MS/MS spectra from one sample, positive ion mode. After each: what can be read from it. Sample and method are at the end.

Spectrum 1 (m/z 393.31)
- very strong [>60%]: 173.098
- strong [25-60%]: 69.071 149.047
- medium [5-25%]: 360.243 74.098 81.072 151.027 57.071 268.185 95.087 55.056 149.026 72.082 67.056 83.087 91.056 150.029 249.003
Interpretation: Likely siloxane background ion. A better scan would help confirm this. Eluted at 49 s.

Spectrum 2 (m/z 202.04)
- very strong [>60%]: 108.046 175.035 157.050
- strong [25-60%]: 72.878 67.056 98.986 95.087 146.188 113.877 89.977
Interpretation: Likely inorganic or metal-containing ion. A better scan would help confirm this. Eluted at 14 s.

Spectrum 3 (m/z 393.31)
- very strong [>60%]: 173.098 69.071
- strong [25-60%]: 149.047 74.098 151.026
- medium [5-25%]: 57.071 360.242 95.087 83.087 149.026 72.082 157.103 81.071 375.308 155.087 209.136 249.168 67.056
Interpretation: Likely siloxane background ion. A better scan would help confirm this. Eluted at 46 s.

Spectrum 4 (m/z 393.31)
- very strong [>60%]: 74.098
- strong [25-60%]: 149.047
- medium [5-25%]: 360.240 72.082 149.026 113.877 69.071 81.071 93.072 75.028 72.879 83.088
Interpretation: Likely siloxane background ion. A better scan would help confirm this. Eluted at 31 s.

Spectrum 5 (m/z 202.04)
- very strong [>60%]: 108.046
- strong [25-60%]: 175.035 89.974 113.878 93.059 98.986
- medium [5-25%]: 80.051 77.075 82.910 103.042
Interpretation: Likely inorganic or metal-containing ion. A better scan would help confirm this. Eluted at 51 s.

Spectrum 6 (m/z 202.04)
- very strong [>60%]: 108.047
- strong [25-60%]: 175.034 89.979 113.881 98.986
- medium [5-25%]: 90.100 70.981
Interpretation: Likely inorganic or metal-containing ion. A better scan would help confirm this. Eluted at 36 s.

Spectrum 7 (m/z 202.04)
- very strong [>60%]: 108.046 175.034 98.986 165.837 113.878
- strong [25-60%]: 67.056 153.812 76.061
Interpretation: Likely inorganic or metal-containing ion. A better scan would help confirm this. Eluted at 6 s.

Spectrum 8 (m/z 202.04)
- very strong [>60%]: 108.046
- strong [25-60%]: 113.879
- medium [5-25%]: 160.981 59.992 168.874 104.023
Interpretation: Likely inorganic or metal-containing ion. A better scan would help confirm this. Eluted at 25 s.

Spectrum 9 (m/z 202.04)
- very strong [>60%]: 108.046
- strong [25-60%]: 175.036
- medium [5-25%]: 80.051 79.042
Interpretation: Likely inorganic or metal-containing ion. A better scan would help confirm this. Eluted at 43 s.

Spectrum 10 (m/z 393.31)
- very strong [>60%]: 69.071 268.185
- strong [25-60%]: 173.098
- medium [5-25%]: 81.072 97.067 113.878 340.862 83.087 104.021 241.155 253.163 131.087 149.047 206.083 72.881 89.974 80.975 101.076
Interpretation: Likely siloxane background ion. A better scan would help confirm this. Eluted at 60 s.

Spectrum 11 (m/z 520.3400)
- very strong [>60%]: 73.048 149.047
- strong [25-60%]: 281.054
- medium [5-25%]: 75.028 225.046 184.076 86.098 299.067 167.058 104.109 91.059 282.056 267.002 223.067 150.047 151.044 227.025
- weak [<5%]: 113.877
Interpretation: Likely siloxane background ion. Eluted at 59 s.

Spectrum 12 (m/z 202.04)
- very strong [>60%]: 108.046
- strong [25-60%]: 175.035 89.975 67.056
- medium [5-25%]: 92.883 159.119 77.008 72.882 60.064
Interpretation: Likely inorganic or metal-containing ion. A better scan would help confirm this. Eluted at 32 s.

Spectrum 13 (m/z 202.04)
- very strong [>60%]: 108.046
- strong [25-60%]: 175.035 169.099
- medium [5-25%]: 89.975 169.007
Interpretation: Likely inorganic or metal-containing ion. A better scan would help confirm this. Eluted at 40 s.

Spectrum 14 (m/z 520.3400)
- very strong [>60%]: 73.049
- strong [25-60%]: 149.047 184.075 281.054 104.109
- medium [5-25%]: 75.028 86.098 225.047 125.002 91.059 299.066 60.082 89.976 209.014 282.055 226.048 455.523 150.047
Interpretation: Likely siloxane background ion. Eluted at 37 s.

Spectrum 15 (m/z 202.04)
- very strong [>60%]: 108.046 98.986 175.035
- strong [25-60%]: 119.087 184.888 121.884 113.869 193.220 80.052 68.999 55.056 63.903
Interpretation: Likely inorganic or metal-containing ion. A better scan would help confirm this. Eluted at 28 s.

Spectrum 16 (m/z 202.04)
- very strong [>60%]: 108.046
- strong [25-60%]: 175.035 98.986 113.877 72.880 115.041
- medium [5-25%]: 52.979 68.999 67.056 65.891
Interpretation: Likely inorganic or metal-containing ion. A better scan would help confirm this. Eluted at 21 s.

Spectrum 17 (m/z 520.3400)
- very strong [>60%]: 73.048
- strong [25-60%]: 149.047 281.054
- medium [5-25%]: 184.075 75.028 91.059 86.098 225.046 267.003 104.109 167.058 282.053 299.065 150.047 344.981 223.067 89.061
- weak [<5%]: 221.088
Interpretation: Likely siloxane background ion. Eluted at 41 s.

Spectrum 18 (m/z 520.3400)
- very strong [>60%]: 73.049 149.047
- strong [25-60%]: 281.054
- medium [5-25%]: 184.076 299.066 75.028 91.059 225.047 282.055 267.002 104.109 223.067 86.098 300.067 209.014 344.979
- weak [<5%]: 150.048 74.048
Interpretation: Likely siloxane background ion. Eluted at 48 s.

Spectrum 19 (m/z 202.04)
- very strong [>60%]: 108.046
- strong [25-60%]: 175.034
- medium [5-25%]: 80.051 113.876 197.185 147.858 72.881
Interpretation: Likely inorganic or metal-containing ion. A better scan would help confirm this. Eluted at 58 s.

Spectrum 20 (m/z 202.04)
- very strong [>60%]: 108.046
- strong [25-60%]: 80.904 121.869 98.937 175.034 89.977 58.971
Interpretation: Likely inorganic or metal-containing ion. Eluted at 47 s.

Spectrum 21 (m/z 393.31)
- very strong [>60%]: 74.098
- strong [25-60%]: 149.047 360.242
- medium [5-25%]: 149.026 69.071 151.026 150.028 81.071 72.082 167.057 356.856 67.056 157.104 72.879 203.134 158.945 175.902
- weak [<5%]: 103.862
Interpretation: Likely siloxane background ion. A better scan would help confirm this. Eluted at 35 s.

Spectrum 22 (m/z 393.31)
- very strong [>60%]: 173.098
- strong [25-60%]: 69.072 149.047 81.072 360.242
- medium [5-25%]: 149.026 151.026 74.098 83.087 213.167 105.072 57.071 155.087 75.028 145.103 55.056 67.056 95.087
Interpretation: Likely siloxane background ion. A better scan would help confirm this. Eluted at 53 s.

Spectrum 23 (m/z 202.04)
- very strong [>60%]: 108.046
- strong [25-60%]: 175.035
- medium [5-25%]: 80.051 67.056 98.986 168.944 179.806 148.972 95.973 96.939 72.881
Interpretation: Likely inorganic or metal-containing ion. A better scan would help confirm this. Eluted at 62 s.

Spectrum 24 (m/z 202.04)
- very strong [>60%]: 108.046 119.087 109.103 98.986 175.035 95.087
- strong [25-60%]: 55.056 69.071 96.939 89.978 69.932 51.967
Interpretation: Likely inorganic or metal-containing ion. A better scan would help confirm this. Eluted at 3 s.

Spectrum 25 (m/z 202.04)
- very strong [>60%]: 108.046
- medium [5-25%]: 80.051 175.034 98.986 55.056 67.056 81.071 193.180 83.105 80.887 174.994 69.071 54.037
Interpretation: Likely inorganic or metal-containing ion. A better scan would help confirm this. Eluted at 54 s.

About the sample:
Organisms in the study include: Bacteria, Fungi
Mass spectrometer: Q Exactive Plus
Sample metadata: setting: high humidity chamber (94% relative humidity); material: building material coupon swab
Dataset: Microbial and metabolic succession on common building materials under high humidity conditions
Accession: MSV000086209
